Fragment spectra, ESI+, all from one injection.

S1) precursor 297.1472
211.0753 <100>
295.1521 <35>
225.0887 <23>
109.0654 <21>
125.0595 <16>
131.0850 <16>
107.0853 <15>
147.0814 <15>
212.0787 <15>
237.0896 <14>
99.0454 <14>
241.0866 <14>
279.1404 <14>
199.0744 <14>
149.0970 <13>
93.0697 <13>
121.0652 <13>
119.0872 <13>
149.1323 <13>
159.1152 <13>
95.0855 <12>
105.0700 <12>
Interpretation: Ion formula probably C19H21O3+. This scan alone may not settle the call. (p = 0.80). Eluted at 3.9 min.
Fragment ions: 279.1404 C19H19O2+ (H2O lost); 241.0866 C15H13O3+ (C4H8 lost); 237.0896 C16H13O2+ (C3H8O lost); 225.0887 C15H13O2+ (C4H8O lost); 211.0753 C14H11O2+ (C5H10O lost); 199.0744 C13H11O2+ (C6H10O lost); 159.1152 C12H15+; 149.1323 C11H17+; 149.0970 C10H13O+; 147.0814 C10H11O+; 131.0850 C10H11+; 125.0595 C7H9O2+; 121.0652 C8H9O+; 119.0872 C9H11+; 109.0654 C7H9O+; 107.0853 C8H11+; 105.0700 C8H9+; 99.0454 C5H7O2+; 95.0855 C7H11+; 93.0697 C7H9+

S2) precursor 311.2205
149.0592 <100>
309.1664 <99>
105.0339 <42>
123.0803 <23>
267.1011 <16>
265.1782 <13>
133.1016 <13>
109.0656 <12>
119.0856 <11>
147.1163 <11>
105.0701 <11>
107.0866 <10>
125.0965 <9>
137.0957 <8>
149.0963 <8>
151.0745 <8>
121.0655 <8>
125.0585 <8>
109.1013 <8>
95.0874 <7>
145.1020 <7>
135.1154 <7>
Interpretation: Ion formula probably C18H31O4+. (p = 0.52). Eluted at 4.0 min.
Fragment ions: 265.1782 C16H25O3+ (C2H6O lost); 151.0745 C9H11O2+; 149.0963 C10H13O+; 149.0592 C9H9O2+; 147.1163 C11H15+; 145.1020 C11H13+; 137.0957 C9H13O+; 135.1154 C10H15+; 133.1016 C10H13+; 125.0965 C8H13O+; 125.0585 C7H9O2+; 123.0803 C8H11O+; 121.0655 C8H9O+; 119.0856 C9H11+; 109.1013 C8H13+; 109.0656 C7H9O+; 107.0866 C8H11+; 105.0701 C8H9+; 105.0339 C7H5O+; 95.0874 C7H11+

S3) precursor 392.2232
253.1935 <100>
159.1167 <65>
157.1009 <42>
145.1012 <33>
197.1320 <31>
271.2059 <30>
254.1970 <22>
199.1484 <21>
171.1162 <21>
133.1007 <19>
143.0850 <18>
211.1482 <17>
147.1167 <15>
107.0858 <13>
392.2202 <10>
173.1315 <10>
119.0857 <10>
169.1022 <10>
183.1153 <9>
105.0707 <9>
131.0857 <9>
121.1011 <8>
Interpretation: Ion formula probably C22H34NO3S+. (p = 0.69). Eluted at 4.1 min.
Fragment ions: 271.2059 C19H27O+; 253.1935 C19H25+; 211.1482 C16H19+; 199.1484 C15H19+; 197.1320 C15H17+; 183.1153 C14H15+; 173.1315 C13H17+; 171.1162 C13H15+; 169.1022 C13H13+; 159.1167 C12H15+; 157.1009 C12H13+; 147.1167 C11H15+; 145.1012 C11H13+; 143.0850 C11H11+; 133.1007 C10H13+; 131.0857 C10H11+; 121.1011 C9H13+; 119.0857 C9H11+; 107.0858 C8H11+; 105.0707 C8H9+

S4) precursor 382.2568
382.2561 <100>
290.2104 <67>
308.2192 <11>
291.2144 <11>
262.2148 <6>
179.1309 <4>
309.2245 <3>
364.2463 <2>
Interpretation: Ion C21H36NO5+, likely [M+H]+ of C21H35NO5; structure open. (p = 0.84). Eluted at 4.1 min.
Fragment ions: 382.2561 C21H36NO5+ (precursor); 308.2192 C18H30NO3+ (C3H6O2 lost); 290.2104 C18H28NO2+ (C3H8O3 lost); 262.2148 C17H28NO+

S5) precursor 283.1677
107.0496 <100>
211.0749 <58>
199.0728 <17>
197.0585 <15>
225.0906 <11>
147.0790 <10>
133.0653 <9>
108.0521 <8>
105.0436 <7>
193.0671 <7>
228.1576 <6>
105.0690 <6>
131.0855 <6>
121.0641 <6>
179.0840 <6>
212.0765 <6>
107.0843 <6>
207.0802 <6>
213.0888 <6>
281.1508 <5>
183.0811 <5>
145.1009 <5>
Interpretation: Ion formula probably C19H23O2+. (p = 0.70). Eluted at 4.1 min.
Fragment ions: 225.0906 C15H13O2+ (C4H10 lost); 213.0888 C14H13O2+ (C5H10 lost); 211.0749 C14H11O2+ (C5H12 lost); 197.0585 C13H9O2+ (C6H14 lost); 183.0811 C13H11O+; 179.0840 C14H11+; 147.0790 C10H11O+; 145.1009 C11H13+; 133.0653 C9H9O+; 131.0855 C10H11+; 121.0641 C8H9O+; 107.0843 C8H11+; 107.0496 C7H7O+; 105.0690 C8H9+

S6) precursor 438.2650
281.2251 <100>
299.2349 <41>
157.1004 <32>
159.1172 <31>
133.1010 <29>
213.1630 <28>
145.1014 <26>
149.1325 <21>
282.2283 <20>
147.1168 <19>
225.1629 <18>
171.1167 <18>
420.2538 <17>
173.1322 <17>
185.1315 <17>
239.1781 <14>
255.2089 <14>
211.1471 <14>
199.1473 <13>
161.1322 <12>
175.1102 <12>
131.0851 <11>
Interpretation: Ion C24H40NO4S+, likely [M+H]+ of C24H39NO4S; structure open. Likely class: Steroids and steroid derivatives. (p = 0.85). Eluted at 4.1 min.
Fragment ions: 420.2538 C24H38NO3S+ (H2O lost); 299.2349 C21H31O+; 281.2251 C21H29+; 255.2089 C19H27+; 239.1781 C18H23+; 225.1629 C17H21+; 213.1630 C16H21+; 211.1471 C16H19+; 199.1473 C15H19+; 185.1315 C14H17+; 175.1102 C12H15O+; 173.1322 C13H17+; 171.1167 C13H15+; 161.1322 C12H17+; 159.1172 C12H15+; 157.1004 C12H13+; 149.1325 C11H17+; 147.1168 C11H15+; 145.1014 C11H13+; 133.1010 C10H13+; 131.0851 C10H11+

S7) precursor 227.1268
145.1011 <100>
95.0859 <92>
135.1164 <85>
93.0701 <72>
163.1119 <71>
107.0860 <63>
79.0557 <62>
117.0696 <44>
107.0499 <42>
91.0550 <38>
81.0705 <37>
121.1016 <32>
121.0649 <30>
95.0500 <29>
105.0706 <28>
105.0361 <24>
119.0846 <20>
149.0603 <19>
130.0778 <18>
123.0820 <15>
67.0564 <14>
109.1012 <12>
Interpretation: Ion formula probably C12H19O4+. This scan alone may not settle the call. (p = 0.75). Eluted at 4.2 min.
Fragment ions: 163.1119 C11H15O+ (CH2O2 + H2O lost); 149.0603 C9H9O2+ (C3H10O2 lost); 145.1011 C11H13+ (CH6O4 lost); 135.1164 C10H15+ (C2H4O4 lost); 123.0820 C8H11O+; 121.1016 C9H13+; 121.0649 C8H9O+; 119.0846 C9H11+; 117.0696 C9H9+; 109.1012 C8H13+; 107.0860 C8H11+; 107.0499 C7H7O+; 105.0706 C8H9+; 95.0859 C7H11+; 95.0500 C6H7O+; 93.0701 C7H9+; 91.0550 C7H7+; 81.0705 C6H9+; 79.0557 C6H7+

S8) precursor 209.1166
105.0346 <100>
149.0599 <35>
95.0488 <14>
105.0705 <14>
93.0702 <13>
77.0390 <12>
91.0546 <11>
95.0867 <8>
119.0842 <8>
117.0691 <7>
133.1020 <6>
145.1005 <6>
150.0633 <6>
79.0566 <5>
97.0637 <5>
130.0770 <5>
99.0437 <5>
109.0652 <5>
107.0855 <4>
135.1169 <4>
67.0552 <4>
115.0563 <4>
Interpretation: Ion C12H17O3+, likely [M+H]+ of C12H16O3; structure open. This scan alone may not settle the call. (p = 0.80). Eluted at 4.2 min.
Possible structures for C12H16O3 [M+H]+ (probability): 2-propoxyethyl benzoate, CCCOCCOC(=O)c1ccccc1, p=24%; 2-propan-2-yloxyethyl benzoate, CC(C)OCCOC(=O)c1ccccc1, p=6%; something else, p=70%
Fragment ions: 149.0599 C9H9O2+ (C3H8O lost); 145.1005 C11H13+ (CH2O2 + H2O lost); 133.1020 C10H13+ (C2H4O3 lost); 119.0842 C9H11+ (C3H6O3 lost); 117.0691 C9H9+ (C3H8O3 lost); 109.0652 C7H9O+; 107.0855 C8H11+; 105.0705 C8H9+; 105.0346 C7H5O+; 99.0437 C5H7O2+; 97.0637 C6H9O+; 95.0867 C7H11+; 95.0488 C6H7O+; 93.0702 C7H9+; 91.0546 C7H7+; 77.0390 C6H5+

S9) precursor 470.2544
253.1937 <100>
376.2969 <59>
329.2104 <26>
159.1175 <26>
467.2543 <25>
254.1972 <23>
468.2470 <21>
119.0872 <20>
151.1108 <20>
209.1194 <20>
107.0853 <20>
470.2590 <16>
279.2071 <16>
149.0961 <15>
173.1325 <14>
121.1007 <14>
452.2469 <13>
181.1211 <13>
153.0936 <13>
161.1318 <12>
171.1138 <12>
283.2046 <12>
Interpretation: Ion formula probably C20H41NO9P+. This spectrum alone may not be enough to confirm it. (p = 0.67). Eluted at 4.3 min.
Fragment ions: 329.2104 C14H34O6P+; 283.2046 C13H32O4P+; 279.2071 C14H32O3P+; 209.1194 C12H17O3+; 181.1211 C11H17O2+; 173.1325 C13H17+; 161.1318 C12H17+; 159.1175 C12H15+; 151.1108 C10H15O+; 149.0961 C10H13O+; 121.1007 C9H13+; 119.0872 C9H11+; 107.0853 C8H11+

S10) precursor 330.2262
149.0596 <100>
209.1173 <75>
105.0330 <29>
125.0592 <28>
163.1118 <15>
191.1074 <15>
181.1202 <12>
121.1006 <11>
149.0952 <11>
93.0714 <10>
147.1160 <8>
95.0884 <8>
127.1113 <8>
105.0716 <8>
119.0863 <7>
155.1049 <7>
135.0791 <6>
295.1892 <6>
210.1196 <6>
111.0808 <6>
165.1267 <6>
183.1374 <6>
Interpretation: Ion C17H32NO5+, likely [M+NH4]+ of C17H28O5; structure open. This scan alone may not settle the call. (p = 0.74). Eluted at 4.4 min.
Fragment ions: 295.1892 C17H27O4+ (H2O + NH3 lost); 183.1374 C11H19O2+; 165.1267 C11H17O+; 163.1118 C11H15O+; 149.0952 C10H13O+; 149.0596 C9H9O2+; 147.1160 C11H15+; 135.0791 C9H11O+; 127.1113 C8H15O+; 125.0592 C7H9O2+; 121.1006 C9H13+; 119.0863 C9H11+; 111.0808 C7H11O+; 105.0716 C8H9+; 105.0330 C7H5O+; 93.0714 C7H9+

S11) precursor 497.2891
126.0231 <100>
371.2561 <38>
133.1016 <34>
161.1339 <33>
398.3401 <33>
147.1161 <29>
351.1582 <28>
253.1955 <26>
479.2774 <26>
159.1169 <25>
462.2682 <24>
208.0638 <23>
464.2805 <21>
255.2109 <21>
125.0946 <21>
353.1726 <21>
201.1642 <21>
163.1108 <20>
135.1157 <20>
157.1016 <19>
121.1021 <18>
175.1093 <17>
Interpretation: Ion formula probably C27H45O6S+. This scan alone may not settle the call. (p = 0.81). Eluted at 4.4 min.
Fragment ions: 371.2561 C24H35O3+; 255.2109 C19H27+; 253.1955 C19H25+; 201.1642 C15H21+; 163.1108 C11H15O+; 161.1339 C12H17+; 159.1169 C12H15+; 157.1016 C12H13+; 147.1161 C11H15+; 135.1157 C10H15+; 133.1016 C10H13+; 125.0946 C8H13O+; 121.1021 C9H13+

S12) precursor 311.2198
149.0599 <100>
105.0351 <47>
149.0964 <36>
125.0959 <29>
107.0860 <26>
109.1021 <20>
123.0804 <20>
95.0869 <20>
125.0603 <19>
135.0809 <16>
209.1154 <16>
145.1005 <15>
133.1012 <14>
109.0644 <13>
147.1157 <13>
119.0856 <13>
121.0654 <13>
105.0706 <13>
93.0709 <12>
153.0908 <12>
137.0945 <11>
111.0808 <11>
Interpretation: Ion formula probably C18H31O4+. This scan alone may not settle the call. (p = 0.77). Eluted at 4.4 min.
Fragment ions: 209.1154 C12H17O3+; 153.0908 C9H13O2+; 149.0964 C10H13O+; 149.0599 C9H9O2+; 147.1157 C11H15+; 145.1005 C11H13+; 137.0945 C9H13O+; 135.0809 C9H11O+; 133.1012 C10H13+; 125.0959 C8H13O+; 125.0603 C7H9O2+; 123.0804 C8H11O+; 121.0654 C8H9O+; 119.0856 C9H11+; 111.0808 C7H11O+; 109.1021 C8H13+; 109.0644 C7H9O+; 107.0860 C8H11+; 105.0706 C8H9+; 105.0351 C7H5O+; 95.0869 C7H11+; 93.0709 C7H9+

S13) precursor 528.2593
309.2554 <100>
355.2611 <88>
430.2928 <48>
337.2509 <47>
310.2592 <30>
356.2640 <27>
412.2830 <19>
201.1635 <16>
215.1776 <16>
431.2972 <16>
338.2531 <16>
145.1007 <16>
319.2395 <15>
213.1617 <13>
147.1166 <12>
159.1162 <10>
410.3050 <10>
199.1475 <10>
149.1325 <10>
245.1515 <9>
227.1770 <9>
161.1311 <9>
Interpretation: Ion C26H42NO8S+, likely [M+H]+ of C26H41NO8S; structure open. Likely class: Steroids and steroid derivatives. (p = 0.81). Eluted at 4.4 min.
Possible structures for C26H41NO8S [M+H]+ (probability): CC(CCC(=O)NCC(=O)O)C1CCC2C3CCC4CC(OS(=O)(=O)O)CCC4(C)C3CC(=O)C12C (in silico), p=12%; something else, p=88%
Fragment ions: 355.2611 C24H35O2+; 337.2509 C24H33O+; 319.2395 C24H31+; 309.2554 C23H33+; 245.1515 C16H21O2+; 227.1770 C17H23+; 215.1776 C16H23+; 213.1617 C16H21+; 201.1635 C15H21+; 199.1475 C15H19+; 161.1311 C12H17+; 159.1162 C12H15+; 149.1325 C11H17+; 147.1166 C11H15+; 145.1007 C11H13+

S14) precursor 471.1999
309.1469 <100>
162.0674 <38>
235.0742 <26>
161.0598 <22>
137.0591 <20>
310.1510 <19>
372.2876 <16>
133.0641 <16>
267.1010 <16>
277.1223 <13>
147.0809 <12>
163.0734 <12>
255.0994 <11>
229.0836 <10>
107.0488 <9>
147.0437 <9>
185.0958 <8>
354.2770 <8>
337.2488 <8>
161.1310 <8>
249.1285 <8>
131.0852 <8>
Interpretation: Ion formula probably C26H31O8+. (p = 0.75). Eluted at 4.5 min.
Fragment ions: 309.1469 C20H21O3+; 277.1223 C19H17O2+; 267.1010 C17H15O3+; 255.0994 C16H15O3+; 249.1285 C18H17O+; 235.0742 C16H11O2+; 229.0836 C14H13O3+; 185.0958 C13H13O+; 161.1310 C12H17+; 161.0598 C10H9O2+; 147.0809 C10H11O+; 147.0437 C9H7O2+; 137.0591 C8H9O2+; 133.0641 C9H9O+; 131.0852 C10H11+; 107.0488 C7H7O+

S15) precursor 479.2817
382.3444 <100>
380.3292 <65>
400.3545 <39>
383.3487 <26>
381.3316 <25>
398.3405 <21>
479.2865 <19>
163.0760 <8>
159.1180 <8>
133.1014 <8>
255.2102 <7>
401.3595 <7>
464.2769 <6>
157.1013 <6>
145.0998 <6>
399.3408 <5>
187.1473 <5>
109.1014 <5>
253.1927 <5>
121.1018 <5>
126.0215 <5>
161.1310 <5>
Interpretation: Ion formula probably C27H43O5S+. This ion alone may not settle the call. Much of the strong signal is not assigned to this ion. Eluted at 4.5 min.

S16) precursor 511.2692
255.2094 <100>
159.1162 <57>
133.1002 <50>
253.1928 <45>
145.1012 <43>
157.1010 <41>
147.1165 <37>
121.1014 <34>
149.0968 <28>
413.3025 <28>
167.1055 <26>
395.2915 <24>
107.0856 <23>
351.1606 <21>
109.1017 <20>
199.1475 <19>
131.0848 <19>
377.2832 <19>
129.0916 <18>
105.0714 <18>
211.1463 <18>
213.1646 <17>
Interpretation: Ion formula probably C27H43O7S+. (p = 0.51). Eluted at 4.5 min.
Fragment ions: 413.3025 C27H41O3+ (H2O4S lost); 351.1606 C19H27O4S+; 255.2094 C19H27+; 253.1928 C19H25+; 213.1646 C16H21+; 211.1463 C16H19+; 199.1475 C15H19+; 167.1055 C10H15O2+; 159.1162 C12H15+; 157.1010 C12H13+; 149.0968 C10H13O+; 147.1165 C11H15+; 145.1012 C11H13+; 133.1002 C10H13+; 131.0848 C10H11+; 129.0916 C7H13O2+; 121.1014 C9H13+; 109.1017 C8H13+; 107.0856 C8H11+; 105.0714 C8H9+

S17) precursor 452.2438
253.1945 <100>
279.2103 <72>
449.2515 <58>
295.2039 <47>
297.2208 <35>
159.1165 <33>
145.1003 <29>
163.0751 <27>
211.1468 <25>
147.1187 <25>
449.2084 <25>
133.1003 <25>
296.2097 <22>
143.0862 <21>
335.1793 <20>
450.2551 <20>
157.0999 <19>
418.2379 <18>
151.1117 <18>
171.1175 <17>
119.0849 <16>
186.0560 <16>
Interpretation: Ion formula probably C24H38NO5S+. This scan alone may not settle the call. (p = 0.73). Eluted at 4.5 min.
Fragment ions: 335.1793 C23H27S+; 297.2208 C21H29O+; 295.2039 C21H27O+; 279.2103 C21H27+; 253.1945 C19H25+; 211.1468 C16H19+; 186.0560 C11H8NO2+; 171.1175 C13H15+; 163.0751 C10H11O2+; 159.1165 C12H15+; 157.0999 C12H13+; 151.1117 C10H15O+; 145.1003 C11H13+; 143.0862 C11H11+; 133.1003 C10H13+; 119.0849 C9H11+

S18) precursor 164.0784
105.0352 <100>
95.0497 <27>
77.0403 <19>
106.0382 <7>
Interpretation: Ion formula C10H11O2+; adduct and structure open. What was isolated is the M+1 isotope of that ion. (p = 0.97). Eluted at 4.5 min.

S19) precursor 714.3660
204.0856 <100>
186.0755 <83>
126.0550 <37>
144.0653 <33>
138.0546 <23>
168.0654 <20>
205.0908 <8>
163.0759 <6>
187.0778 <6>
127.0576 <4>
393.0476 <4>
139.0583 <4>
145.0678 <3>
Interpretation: Ion C35H56NO14+, likely [M+H]+ of C35H55NO14; structure open. (p = 0.85). Eluted at 4.6 min.
Fragment ions: 204.0856 C8H14NO5+; 186.0755 C8H12NO4+; 168.0654 C8H10NO3+; 163.0759 C10H11O2+; 144.0653 C6H10NO3+; 138.0546 C7H8NO2+; 126.0550 C6H8NO2+

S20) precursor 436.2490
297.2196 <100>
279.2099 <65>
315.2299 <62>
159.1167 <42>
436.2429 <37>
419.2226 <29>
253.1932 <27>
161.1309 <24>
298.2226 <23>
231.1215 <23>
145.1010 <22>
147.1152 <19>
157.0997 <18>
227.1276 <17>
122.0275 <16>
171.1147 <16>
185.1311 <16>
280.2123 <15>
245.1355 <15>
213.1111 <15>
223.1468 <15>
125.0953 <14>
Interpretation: Ion formula probably C20H38NO9+. This scan alone may not settle the call. Eluted at 4.6 min.

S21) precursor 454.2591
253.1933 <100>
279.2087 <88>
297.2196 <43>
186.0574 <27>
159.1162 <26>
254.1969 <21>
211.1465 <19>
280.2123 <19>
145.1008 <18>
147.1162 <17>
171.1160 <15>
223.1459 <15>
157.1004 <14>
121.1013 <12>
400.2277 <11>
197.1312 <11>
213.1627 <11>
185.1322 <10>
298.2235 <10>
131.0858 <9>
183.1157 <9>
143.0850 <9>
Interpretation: Ion formula probably C24H40NO5S+. This scan alone may not settle the call. (p = 0.68). Eluted at 4.6 min.
Fragment ions: 297.2196 C21H29O+; 279.2087 C21H27+; 253.1933 C19H25+; 223.1459 C17H19+; 213.1627 C16H21+; 211.1465 C16H19+; 197.1312 C15H17+; 185.1322 C14H17+; 183.1157 C14H15+; 171.1160 C13H15+; 159.1162 C12H15+; 157.1004 C12H13+; 147.1162 C11H15+; 145.1008 C11H13+; 143.0850 C11H11+; 131.0858 C10H11+; 121.1013 C9H13+

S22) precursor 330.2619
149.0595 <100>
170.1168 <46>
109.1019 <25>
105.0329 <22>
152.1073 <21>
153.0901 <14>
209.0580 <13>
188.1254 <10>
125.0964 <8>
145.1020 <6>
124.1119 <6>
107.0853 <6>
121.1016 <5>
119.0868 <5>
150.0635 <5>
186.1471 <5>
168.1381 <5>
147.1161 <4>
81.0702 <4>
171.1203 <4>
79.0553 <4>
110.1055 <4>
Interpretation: Ion formula probably C18H36NO4+. (p = 0.51). Eluted at 4.6 min.
Fragment ions: 186.1471 C10H20NO2+; 170.1168 C9H16NO2+; 168.1381 C10H18NO+; 153.0901 C9H13O2+; 152.1073 C9H14NO+; 149.0595 C9H9O2+; 147.1161 C11H15+; 145.1020 C11H13+; 125.0964 C8H13O+; 124.1119 C8H14N+; 121.1016 C9H13+; 119.0868 C9H11+; 109.1019 C8H13+; 107.0853 C8H11+; 105.0329 C7H5O+; 81.0702 C6H9+; 79.0553 C6H7+

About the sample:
Organism: Homo sapiens
MS platform: maXis
Preparation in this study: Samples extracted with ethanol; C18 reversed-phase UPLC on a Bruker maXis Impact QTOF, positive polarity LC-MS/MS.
Clinical group: healthy late preterm infant
Method: C18 RP-UPLC maXis Impact positive mode
Material: feces
Keywords: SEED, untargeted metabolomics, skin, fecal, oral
